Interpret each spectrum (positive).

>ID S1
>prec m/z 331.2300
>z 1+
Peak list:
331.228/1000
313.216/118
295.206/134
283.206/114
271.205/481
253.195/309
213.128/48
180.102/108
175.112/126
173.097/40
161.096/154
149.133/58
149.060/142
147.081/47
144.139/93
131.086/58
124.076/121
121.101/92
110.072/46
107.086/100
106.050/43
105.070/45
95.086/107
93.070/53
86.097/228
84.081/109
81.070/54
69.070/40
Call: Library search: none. Formula: undetermined. By mass alone: 144.139 C8H18NO+, 131.086 C10H11+, 124.076 C7H10NO+, 121.101 C9H13+, 107.086 C8H11+, 106.050 C3H8NO3+, 105.070 C8H9+, 95.086 C7H11+, 93.070 C7H9+, 86.097 C5H12N+, 84.081 C5H10N+, 81.070 C6H9+, 69.070 C5H9+. tR 4.0 min.

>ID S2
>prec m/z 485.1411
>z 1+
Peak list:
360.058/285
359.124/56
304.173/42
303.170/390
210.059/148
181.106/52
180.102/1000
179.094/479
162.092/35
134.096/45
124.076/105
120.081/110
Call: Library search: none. Formula: undetermined. By mass alone: 124.076 C7H10NO+, 120.081 C8H10N+. tR 4.0 min.

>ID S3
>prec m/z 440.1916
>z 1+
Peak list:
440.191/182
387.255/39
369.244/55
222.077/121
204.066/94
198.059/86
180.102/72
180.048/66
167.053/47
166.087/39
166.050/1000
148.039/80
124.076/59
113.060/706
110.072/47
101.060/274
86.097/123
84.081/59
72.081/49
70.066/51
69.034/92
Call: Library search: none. Formula: undetermined. By mass alone: 124.076 C7H10NO+, 113.060 C6H9O2+, 101.060 C5H9O2+, 86.097 C5H12N+, 84.081 C5H10N+, 70.066 C4H8N+, 69.034 C4H5O+. tR 4.0 min.

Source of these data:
Species: Homo sapiens
Acquired on: Q Exactive
Preparation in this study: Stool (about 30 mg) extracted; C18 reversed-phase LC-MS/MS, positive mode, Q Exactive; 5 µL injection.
Run details: method: C18 reversed-phase, positive mode, Q Exactive; material: feces; clinical group: inflammatory bowel disease
Study: SEED - Hyperbaric
